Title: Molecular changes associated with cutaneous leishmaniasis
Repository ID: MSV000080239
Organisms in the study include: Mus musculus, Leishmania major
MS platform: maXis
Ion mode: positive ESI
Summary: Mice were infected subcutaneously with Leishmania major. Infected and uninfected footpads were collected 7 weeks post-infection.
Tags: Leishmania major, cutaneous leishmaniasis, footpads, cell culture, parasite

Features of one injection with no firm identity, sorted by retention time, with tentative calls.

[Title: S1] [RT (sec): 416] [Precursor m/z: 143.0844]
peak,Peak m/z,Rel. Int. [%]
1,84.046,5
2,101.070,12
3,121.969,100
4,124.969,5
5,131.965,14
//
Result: Unassigned.

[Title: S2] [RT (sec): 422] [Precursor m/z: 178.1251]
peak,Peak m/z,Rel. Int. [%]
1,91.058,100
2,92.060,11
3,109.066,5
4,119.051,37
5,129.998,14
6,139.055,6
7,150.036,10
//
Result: Ion formula C11H16NO+; adduct and structure open. A better scan would help confirm this. Some main peaks are unassigned, so the spectrum may be mixed.

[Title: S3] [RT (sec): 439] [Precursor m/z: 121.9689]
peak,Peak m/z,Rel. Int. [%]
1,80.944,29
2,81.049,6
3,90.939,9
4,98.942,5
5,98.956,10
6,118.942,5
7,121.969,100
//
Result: Likely inorganic or metal-containing ion. A better scan would help confirm this. Estimated probability 0.78.

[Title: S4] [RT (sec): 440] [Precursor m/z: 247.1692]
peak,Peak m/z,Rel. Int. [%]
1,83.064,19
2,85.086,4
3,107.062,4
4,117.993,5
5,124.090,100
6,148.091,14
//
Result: Tentative composition C12H19N6+. A better scan would help confirm this. Some main peaks are unassigned, so the spectrum may be mixed.

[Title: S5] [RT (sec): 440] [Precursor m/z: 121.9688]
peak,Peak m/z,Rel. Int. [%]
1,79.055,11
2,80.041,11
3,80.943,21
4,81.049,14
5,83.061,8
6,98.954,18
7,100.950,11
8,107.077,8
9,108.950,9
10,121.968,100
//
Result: Likely inorganic or metal-containing ion. A better scan would help confirm this. Estimated probability 0.78.

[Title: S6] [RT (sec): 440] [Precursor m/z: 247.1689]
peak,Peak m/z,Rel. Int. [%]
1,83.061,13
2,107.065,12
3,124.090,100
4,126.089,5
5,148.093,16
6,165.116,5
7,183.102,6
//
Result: Tentative composition C12H19N6+. A better scan would help confirm this. Some main peaks are unassigned, so the spectrum may be mixed.

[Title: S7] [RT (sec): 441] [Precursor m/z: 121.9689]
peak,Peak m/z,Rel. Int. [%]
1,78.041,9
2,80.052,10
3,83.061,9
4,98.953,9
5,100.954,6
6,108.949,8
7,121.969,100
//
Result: Likely inorganic or metal-containing ion. A better scan would help confirm this. Estimated probability 0.78.

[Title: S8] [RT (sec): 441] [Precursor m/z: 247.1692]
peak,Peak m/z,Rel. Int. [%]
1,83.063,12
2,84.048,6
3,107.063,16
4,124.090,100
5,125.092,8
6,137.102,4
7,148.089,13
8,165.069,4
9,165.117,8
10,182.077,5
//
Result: Tentative composition C12H19N6+. A better scan would help confirm this. Some main peaks are unassigned, so the spectrum may be mixed.

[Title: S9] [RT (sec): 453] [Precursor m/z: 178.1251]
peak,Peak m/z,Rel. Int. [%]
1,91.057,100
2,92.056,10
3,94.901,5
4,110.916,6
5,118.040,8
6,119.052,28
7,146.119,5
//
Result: Ranked ion formulas (unconfirmed): C8H20NOS+ (54% of fragment height). Precursor loses C3H9N to 119.052.

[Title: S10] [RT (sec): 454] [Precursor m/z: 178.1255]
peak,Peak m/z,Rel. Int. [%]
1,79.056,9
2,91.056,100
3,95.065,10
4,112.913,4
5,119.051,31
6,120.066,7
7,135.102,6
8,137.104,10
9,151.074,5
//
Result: Precursor loses C3H9N to 119.051.

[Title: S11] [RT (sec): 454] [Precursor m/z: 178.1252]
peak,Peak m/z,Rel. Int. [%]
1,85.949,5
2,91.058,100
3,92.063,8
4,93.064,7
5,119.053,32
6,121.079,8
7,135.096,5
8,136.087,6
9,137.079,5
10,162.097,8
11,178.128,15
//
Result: Ranked ion formulas (unconfirmed): C8H20NOS+ (52% of fragment height). Precursor loses C3H9N to 119.053.

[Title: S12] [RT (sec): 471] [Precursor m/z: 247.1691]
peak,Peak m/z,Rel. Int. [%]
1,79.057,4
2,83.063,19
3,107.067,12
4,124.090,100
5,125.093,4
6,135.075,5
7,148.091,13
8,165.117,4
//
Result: Tentative composition C12H19N6+. A better scan would help confirm this. Some main peaks are unassigned, so the spectrum may be mixed.

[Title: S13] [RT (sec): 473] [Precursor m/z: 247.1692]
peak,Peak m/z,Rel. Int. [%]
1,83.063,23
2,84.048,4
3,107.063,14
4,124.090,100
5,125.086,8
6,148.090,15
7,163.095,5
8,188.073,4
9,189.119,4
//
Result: Tentative composition C12H19N6+. A better scan would help confirm this. Some main peaks are unassigned, so the spectrum may be mixed.

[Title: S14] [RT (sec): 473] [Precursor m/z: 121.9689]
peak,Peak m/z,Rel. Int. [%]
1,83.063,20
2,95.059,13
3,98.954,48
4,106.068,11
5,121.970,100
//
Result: Likely inorganic or metal-containing ion. A better scan would help confirm this. Estimated probability 0.76.

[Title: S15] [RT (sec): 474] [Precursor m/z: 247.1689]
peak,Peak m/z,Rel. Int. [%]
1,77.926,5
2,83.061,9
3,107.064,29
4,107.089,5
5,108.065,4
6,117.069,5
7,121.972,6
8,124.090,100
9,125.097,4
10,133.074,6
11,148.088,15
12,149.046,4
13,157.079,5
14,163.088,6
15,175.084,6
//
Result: Tentative composition C12H19N6+. A better scan would help confirm this. Some main peaks are unassigned, so the spectrum may be mixed.
